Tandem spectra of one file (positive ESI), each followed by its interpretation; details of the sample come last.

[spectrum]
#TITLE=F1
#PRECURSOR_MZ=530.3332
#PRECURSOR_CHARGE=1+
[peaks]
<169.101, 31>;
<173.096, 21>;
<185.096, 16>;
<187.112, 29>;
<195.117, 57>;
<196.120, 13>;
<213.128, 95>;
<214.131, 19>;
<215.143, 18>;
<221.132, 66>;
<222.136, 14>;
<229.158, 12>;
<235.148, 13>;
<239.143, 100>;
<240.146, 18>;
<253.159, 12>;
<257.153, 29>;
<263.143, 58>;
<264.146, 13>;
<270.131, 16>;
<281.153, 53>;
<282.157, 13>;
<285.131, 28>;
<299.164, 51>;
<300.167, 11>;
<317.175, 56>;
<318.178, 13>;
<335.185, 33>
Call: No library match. No formula scored well. Low-mass fragments fit 169.101 C13H13+. RT 155 s.

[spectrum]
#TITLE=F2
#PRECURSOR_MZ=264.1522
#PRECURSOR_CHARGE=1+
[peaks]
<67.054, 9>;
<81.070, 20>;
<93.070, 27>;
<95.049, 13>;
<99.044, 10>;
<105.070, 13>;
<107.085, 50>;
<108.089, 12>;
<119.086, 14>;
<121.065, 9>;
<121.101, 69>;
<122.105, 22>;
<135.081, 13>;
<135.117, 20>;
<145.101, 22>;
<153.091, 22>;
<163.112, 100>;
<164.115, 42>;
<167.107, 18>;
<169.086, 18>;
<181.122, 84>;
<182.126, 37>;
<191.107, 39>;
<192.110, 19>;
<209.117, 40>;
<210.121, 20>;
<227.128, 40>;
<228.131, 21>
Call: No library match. No formula scored well. Precursor loses 2 H2O to 228.131. Low-mass fragments fit 145.101 C11H13+, 135.117 C10H15+, 121.101 C9H13+, 119.086 C9H11+, 107.085 C8H11+, 105.070 C8H9+, 93.070 C7H9+, 81.070 C6H9+, 67.054 C5H7+. RT 155 s.

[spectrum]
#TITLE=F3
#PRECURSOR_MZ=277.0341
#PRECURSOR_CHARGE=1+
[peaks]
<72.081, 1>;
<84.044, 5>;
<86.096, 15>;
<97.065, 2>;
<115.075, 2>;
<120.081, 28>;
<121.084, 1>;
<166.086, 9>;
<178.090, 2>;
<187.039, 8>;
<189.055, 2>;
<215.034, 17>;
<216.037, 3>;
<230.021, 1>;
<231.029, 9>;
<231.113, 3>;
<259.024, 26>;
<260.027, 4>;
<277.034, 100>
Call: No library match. No formula scored well. Precursor loses H2O to 259.024, CH2O2 to 231.029. Low-mass fragments fit 84.044 C4H6NO+. Possible markers: 84.044 (glutamate or glutamine fragment). RT 157 s.

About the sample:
Sample origin: Homo sapiens
Mass spectrometer: Q Exactive
Material: stool
Method: positive mode, Q Exactive
Clinical group: schizophrenia
Study: Schizophrenia and aging study
Keywords: Metabolomics, Stool, LC/MS
